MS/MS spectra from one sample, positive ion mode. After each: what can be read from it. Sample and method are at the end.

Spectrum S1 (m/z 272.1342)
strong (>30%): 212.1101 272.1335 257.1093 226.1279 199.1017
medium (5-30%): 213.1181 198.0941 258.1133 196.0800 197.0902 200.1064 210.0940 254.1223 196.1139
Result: Losses from the precursor: H2O to 254.1223, CH2O2 to 226.1279. It comes off at 5.9 min.

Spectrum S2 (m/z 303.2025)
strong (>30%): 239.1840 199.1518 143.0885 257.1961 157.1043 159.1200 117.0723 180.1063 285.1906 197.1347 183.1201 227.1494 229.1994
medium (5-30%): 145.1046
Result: Losses from the precursor: H2O to 285.1906, CH2O2 to 257.1961. It comes off at 5.5 min.

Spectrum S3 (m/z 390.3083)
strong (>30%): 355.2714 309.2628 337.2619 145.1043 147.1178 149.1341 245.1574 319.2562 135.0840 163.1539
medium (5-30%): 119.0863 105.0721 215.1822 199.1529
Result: Losses from the precursor: H2O + NH3 to 355.2714. Fragments with one fitting formula: 163.1539 C6H19N4O+, 119.0863 C9H11+. It comes off at 6.0 min.

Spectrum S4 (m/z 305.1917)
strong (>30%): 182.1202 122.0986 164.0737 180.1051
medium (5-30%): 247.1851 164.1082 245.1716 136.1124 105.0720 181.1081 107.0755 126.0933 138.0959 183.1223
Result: Losses from the precursor: C2H4O2 to 245.1716. It comes off at 5.9 min.

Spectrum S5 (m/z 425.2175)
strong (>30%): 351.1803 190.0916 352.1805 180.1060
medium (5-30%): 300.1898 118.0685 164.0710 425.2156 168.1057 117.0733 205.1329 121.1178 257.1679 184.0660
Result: Unassigned. It comes off at 5.7 min.

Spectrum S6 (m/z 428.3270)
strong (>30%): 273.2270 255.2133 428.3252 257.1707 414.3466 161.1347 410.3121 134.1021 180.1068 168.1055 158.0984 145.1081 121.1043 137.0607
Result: No confident match or formula. It comes off at 5.7 min.

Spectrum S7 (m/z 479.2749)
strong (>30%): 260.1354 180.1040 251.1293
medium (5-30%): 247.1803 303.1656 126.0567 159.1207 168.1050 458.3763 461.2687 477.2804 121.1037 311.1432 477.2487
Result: Unassigned. It comes off at 5.6 min.

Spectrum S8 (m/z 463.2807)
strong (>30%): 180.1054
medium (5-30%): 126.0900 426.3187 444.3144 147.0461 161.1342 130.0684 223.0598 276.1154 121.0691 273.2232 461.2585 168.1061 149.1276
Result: Best ion formula, uncertain: C28H40NaO4+. The call may need more than this one scan. Much of the strong signal is not assigned to this ion. It comes off at 5.8 min.

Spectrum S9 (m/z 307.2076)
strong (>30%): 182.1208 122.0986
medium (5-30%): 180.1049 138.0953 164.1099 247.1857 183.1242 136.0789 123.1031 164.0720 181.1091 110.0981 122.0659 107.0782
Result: Losses from the precursor: C2H4O2 to 247.1857. It comes off at 5.8 min.

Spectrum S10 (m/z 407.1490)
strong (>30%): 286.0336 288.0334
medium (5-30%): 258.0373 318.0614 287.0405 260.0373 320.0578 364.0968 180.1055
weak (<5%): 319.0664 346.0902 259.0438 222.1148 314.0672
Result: Reads as metal adduct ion. It comes off at 5.4 min.

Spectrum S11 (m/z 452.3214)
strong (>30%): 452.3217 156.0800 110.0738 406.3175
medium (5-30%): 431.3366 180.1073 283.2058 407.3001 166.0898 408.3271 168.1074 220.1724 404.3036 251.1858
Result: Losses from the precursor: CH3NO to 407.3001, CH2O2 to 406.3175. It comes off at 5.8 min.

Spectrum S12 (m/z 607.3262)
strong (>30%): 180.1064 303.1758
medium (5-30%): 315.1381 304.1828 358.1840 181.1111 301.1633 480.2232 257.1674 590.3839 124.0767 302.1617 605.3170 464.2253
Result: Fragments with one fitting formula: 124.0767 C7H10NO+. It comes off at 5.5 min.

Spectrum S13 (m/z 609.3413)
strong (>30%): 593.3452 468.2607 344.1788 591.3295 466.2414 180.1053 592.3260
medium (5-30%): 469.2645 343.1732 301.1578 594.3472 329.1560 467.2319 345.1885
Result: Losses from the precursor: H2O to 591.3295. It comes off at 5.2 min.

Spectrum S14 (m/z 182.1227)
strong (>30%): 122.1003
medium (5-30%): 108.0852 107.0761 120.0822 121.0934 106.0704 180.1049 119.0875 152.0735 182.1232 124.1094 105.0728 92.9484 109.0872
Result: Losses from the precursor: C2H4O2 to 122.1003. It comes off at 5.7 min.

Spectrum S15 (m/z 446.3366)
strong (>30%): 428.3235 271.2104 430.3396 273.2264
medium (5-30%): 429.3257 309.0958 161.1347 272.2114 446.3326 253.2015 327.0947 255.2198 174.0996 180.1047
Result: Best ion formula, uncertain: C26H44N3O3+. Much of the strong signal is not assigned to this ion. It comes off at 5.8 min.

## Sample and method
The study covers: Homo sapiens, Rattus norvegicus
Instrument: maXis
Preparation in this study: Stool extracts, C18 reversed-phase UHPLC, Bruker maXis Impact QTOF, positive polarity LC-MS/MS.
Material: stool
Method: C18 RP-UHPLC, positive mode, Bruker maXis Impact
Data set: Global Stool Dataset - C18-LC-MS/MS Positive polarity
Keywords: Stool
